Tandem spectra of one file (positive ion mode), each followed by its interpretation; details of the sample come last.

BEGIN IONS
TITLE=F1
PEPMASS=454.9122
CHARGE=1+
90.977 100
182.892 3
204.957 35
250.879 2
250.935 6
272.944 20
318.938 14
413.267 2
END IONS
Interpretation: Reads as inorganic or metal-containing ion. Retention time: 51 s.

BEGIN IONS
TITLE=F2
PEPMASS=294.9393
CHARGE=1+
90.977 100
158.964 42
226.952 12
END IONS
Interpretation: Reads as inorganic or metal-containing ion. Retention time: 51 s.

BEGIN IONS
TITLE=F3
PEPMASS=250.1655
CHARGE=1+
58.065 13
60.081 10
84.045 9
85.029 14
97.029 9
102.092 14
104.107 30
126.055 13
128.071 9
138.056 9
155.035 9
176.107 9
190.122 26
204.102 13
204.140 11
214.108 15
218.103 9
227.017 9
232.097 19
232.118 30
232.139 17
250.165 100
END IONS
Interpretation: Ion formula probably C11H24NO5+. The call may need more than this one scan. Retention time: 55 s.

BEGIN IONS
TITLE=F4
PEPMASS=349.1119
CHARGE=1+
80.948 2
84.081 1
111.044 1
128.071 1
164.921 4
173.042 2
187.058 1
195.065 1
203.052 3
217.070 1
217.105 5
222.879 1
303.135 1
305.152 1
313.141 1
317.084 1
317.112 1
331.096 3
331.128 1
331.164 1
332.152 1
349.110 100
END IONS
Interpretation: Mass differences fit C5H8O4 to 217.070. Small ions: 128.071 C6H10NO2+, 111.044 C6H7O2+, 84.081 C5H10N+. Retention time: 57 s.

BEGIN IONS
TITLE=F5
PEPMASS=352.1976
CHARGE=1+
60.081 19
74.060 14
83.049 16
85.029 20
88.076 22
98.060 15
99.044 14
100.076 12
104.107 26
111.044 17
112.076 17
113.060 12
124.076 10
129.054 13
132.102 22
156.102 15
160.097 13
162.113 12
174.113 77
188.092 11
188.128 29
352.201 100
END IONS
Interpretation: Tentative formulas, best first: C15H30NO8+, score 0.85. Under C15H30NO8+: main product ions: 188.128 C9H18NO3+, 188.092 C8H14NO4+, 174.113 C8H16NO3+, 162.113 C7H16NO3+, 160.097 C7H14NO3+, 156.102 C8H14NO2+, 129.054 C6H9O3+, 113.060 C6H9O2+, 111.044 C6H7O2+, 99.044 C5H7O2+, 85.029 C4H5O2+, 83.049 C5H7O+. Retention time: 61 s.

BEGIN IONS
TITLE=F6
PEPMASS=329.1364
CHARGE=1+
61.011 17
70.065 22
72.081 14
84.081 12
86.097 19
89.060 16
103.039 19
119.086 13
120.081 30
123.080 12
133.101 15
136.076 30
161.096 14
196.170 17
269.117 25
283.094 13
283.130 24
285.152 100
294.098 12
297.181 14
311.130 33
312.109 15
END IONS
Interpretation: Mass differences fit NH3 to 312.109, H2O + NH3 to 294.098, CH2O2 to 283.130, C2H6O to 283.094. Small ions: 136.076 C8H10NO+, 133.101 C10H13+, 120.081 C8H10N+, 119.086 C9H11+, 103.039 C4H7O3+, 89.060 C4H9O2+, 86.097 C5H12N+, 84.081 C5H10N+, 72.081 C4H10N+, 70.065 C4H8N+. Retention time: 70 s.

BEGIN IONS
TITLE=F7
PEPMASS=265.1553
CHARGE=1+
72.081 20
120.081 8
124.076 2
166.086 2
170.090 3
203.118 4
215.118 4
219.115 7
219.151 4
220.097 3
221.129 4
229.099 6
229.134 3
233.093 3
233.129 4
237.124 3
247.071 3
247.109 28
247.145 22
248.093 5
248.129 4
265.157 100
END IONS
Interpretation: Mass differences fit NH3 to 248.129, H2O to 247.145, CH4O to 233.129, CH2O2 to 219.151. Small ions: 124.076 C7H10NO+, 120.081 C8H10N+, 72.081 C4H10N+. Retention time: 73 s.

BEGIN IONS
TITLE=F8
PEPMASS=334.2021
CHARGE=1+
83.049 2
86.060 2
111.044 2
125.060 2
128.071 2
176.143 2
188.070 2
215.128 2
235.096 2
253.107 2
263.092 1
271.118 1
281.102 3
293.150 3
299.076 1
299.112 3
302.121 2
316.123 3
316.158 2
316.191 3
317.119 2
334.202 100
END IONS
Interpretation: Ion formula probably C19H28NO4+. Retention time: 74 s.
Possible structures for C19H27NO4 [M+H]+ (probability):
  Drotebanol, COc1ccc2c(c1OC)C13CCN(C)C(C2)C1(O)CCC(O)C3 0.10
  something else 0.90
Assigned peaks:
  m/z 83.049 C5H7O+
  m/z 86.060 C4H8NO+
  m/z 111.044 C6H7O2+
  m/z 125.060 C7H9O2+
  m/z 128.071 C6H10NO2+
  m/z 176.143 C12H18N+
  m/z 188.070 C11H10NO2+
  m/z 215.128 C11H19O4+
  m/z 235.096 C13H15O4+
  m/z 316.191 C19H26NO3+
  m/z 334.202 C19H28NO4+ (precursor)

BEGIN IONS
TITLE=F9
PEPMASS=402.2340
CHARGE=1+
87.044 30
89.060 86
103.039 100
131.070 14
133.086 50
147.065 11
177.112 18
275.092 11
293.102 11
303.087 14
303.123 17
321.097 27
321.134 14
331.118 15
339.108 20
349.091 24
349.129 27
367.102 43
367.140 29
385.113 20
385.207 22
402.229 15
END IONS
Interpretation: Mass differences fit NH3 to 385.207. Small ions: 147.065 C6H11O4+, 133.086 C6H13O3+, 131.070 C6H11O3+, 103.039 C4H7O3+, 89.060 C4H9O2+, 87.044 C4H7O2+. Tentative formulas, best first: C16H36NO10+, score 0.28. Retention time: 76 s.

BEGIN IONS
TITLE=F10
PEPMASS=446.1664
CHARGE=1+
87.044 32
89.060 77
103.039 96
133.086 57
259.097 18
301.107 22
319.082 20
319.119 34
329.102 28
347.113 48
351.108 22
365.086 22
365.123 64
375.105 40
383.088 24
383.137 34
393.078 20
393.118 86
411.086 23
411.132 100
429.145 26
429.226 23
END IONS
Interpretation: C19H28NO11+; most likely C19H24O11 as [M+NH4]+. No structure assigned. Retention time: 79 s.
Assigned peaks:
  m/z 87.044 C4H7O2+
  m/z 89.060 C4H9O2+
  m/z 103.039 C4H7O3+
  m/z 133.086 C6H13O3+
  m/z 301.107 C17H17O5+
  m/z 319.082 C16H15O7+
  m/z 319.119 C17H19O6+
  m/z 329.102 C18H17O6+
  m/z 347.113 C18H19O7+
  m/z 351.108 C17H19O8+
  m/z 365.086 C17H17O9+
  m/z 365.123 C18H21O8+
  m/z 393.118 C19H21O9+

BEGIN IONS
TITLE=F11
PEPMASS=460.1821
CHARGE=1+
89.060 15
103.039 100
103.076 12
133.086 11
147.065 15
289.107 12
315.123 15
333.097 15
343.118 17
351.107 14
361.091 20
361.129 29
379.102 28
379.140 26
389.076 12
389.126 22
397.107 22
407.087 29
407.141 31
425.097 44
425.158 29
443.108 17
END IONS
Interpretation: C20H30NO11+; most likely C20H26O11 as [M+NH4]+. No structure assigned. Retention time: 80 s.
Possible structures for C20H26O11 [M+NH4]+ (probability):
  Pasakbumin D, CC1=CC(=O)C(O)C2(C)C1CC1OC(=O)C(O)C3(O)C(O)(CO)C(O)C4(O)OCC13C42 0.15
  Yadanziolide B, CC1=CC(=O)C(O)C2(C)C1C(O)C1OC(=O)C(O)C3(O)C4(CO)OCC13C2C(O)C4O 0.08
  something else 0.77
Assigned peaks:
  m/z 89.060 C4H9O2+
  m/z 103.039 C4H7O3+
  m/z 103.076 C5H11O2+
  m/z 133.086 C6H13O3+
  m/z 147.065 C6H11O4+
  m/z 315.123 C18H19O5+
  m/z 333.097 C17H17O7+
  m/z 343.118 C19H19O6+
  m/z 351.107 C17H19O8+
  m/z 361.091 C18H17O8+
  m/z 361.129 C19H21O7+
  m/z 379.102 C18H19O9+
  m/z 379.140 C19H23O8+

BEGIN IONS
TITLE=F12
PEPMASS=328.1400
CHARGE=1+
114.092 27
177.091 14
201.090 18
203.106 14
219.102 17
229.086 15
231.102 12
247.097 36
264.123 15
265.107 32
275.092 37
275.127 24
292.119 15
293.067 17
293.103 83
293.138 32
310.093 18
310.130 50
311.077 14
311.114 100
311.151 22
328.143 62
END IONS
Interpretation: Mass differences fit NH3 to 311.114, H2O to 310.130, H2O + NH3 to 293.103, 2 H2O to 292.119. Small ions: 114.092 C6H12NO+. Retention time: 90 s.

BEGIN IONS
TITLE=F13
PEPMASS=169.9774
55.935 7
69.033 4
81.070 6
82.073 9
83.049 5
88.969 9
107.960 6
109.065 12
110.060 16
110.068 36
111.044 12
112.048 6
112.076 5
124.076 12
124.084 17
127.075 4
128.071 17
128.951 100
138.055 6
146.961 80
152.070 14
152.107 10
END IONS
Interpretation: Probably not a sample metabolite as such: iron adduct ion, FeC4H6N2O2+. Retention time: 98 s.

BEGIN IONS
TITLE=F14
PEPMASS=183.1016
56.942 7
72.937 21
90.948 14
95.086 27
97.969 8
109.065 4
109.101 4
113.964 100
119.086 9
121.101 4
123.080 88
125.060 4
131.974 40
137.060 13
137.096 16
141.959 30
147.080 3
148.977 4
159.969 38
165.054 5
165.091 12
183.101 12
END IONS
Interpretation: C10H15O3+; most likely C10H14O3 as [M+H]+. No structure assigned. Some main peaks are unassigned, so the spectrum may be mixed. Retention time: 107 s.

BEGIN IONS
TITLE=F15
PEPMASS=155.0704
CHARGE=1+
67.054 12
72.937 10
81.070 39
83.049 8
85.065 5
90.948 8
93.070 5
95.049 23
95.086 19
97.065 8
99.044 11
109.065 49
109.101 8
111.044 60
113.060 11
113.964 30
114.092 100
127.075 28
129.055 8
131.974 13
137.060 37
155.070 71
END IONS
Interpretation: Ion formula C8H11O3+; adduct and structure open. Retention time: 137 s.
Assigned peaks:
  m/z 67.054 C5H7+
  m/z 81.070 C6H9+
  m/z 83.049 C5H7O+
  m/z 85.065 C5H9O+
  m/z 93.070 C7H9+
  m/z 95.049 C6H7O+
  m/z 97.065 C6H9O+
  m/z 99.044 C5H7O2+
  m/z 109.065 C7H9O+
  m/z 111.044 C6H7O2+
  m/z 113.060 C6H9O2+
  m/z 127.075 C7H11O2+
  m/z 129.055 C6H9O3+
  m/z 137.060 C8H9O2+
  m/z 155.070 C8H11O3+ (precursor)

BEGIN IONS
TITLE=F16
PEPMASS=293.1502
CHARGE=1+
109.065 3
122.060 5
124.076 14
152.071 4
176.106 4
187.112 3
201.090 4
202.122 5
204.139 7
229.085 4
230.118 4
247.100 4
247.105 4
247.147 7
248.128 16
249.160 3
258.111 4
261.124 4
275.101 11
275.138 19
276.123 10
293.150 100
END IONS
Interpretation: C15H21N2O4+; most likely C15H20N2O4 as [M+H]+. No structure assigned. Retention time: 167 s.
Possible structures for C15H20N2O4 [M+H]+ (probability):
  Bripiodionen, CC(C)C1OC(=C2C(=O)C(CC(N)=O)N=C2O)C=CC1C 0.05
  Epiderstatin, CC1CC(C)C(O)=NC1=CC(=O)CC1CC(=O)N=C(O)C1 0.05
  something else 0.90
Assigned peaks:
  m/z 109.065 C7H9O+
  m/z 122.060 C7H8NO+
  m/z 124.076 C7H10NO+
  m/z 152.071 C8H10NO2+
  m/z 176.106 C11H14NO+
  m/z 187.112 C13H15O+
  m/z 202.122 C13H16NO+
  m/z 204.139 C13H18NO+
  m/z 230.118 C14H16NO2+
  m/z 248.128 C14H18NO3+
  m/z 249.160 C14H21N2O2+
  m/z 261.124 C14H17N2O3+
  m/z 276.123 C15H18NO4+
  m/z 293.150 C15H21N2O4+ (precursor)

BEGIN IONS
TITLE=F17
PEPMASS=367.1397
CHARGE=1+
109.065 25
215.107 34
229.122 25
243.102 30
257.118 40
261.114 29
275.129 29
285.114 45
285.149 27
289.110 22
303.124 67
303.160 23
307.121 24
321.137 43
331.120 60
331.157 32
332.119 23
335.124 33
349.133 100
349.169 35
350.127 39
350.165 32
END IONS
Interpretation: Mass differences fit CH2O2 + H2O to 303.124. Small ions: 109.065 C7H9O+. Retention time: 217 s.

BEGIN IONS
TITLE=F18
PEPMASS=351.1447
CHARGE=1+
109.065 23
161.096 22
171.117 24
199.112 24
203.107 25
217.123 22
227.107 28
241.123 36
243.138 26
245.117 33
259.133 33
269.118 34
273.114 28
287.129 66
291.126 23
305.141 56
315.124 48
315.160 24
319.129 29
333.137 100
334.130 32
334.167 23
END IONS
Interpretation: Mass differences fit 2 H2O to 315.124, CH2O2 + H2O to 287.129. Small ions: 171.117 C13H15+, 109.065 C7H9O+. Retention time: 227 s.

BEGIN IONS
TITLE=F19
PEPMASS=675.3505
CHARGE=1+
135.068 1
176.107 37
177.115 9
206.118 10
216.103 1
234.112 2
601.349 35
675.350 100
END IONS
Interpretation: Mass differences fit C2H2O3 to 601.349. Tentative formulas, best first: C35H51N2O11+, score 0.10. Retention time: 259 s.

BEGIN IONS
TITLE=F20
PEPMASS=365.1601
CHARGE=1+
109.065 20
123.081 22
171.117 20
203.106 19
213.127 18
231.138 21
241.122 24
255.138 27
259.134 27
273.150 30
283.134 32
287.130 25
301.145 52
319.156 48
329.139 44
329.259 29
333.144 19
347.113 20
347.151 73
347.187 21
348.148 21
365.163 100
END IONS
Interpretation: Mass differences fit 2 H2O to 329.139, CH2O2 + H2O to 301.145, C6H10O5 to 203.106. Small ions: 171.117 C13H15+, 109.065 C7H9O+. Tentative formulas, best first: C20H21N4O3+, score 0.14. Retention time: 265 s.

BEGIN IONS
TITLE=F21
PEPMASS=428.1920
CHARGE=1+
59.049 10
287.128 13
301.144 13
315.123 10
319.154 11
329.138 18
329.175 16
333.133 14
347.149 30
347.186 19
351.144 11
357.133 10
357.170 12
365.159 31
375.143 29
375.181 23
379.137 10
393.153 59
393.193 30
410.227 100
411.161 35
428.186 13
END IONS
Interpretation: C20H30NO9+; most likely C20H26O9 as [M+NH4]+. No structure assigned. Retention time: 288 s.

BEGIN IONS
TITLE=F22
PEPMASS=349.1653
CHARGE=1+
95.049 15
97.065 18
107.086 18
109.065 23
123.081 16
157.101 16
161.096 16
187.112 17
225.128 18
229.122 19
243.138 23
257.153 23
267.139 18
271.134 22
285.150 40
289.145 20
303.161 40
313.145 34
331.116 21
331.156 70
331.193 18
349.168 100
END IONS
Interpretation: Mass differences fit 2 H2O to 313.145, CH2O2 + H2O to 285.150, C6H10O5 to 187.112. Small ions: 157.101 C12H13+, 109.065 C7H9O+, 107.086 C8H11+, 97.065 C6H9O+, 95.049 C6H7O+. Retention time: 298 s.

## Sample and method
Source given for the study: environmental samples
Acquired on: Q Exactive
Preparation in this study: Seawater (200 L) filtered, acidified, solid phase extracted (PPL), eluted; analysed by LC-MS/MS in positive mode, data-dependent acquisition, Q Exactive.
Study design: An inter-laboratory comparison of LC-MS/MS analysis of a surface dissolved organic matter (DOM) sample from a pier seawater collection, extracted by solid phase extraction. The runs compare different sample amounts or elution preparations of the same DOM extract.
This injection: extract: solid phase extraction (PPL); method: positive mode, MS2 DDA, Q Exactive; material: surface seawater dissolved organic matter; setting: pier surface seawater
Dataset: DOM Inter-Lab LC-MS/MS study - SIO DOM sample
Keywords: DOM, LC-MS/MS, Inter-Lab comparison
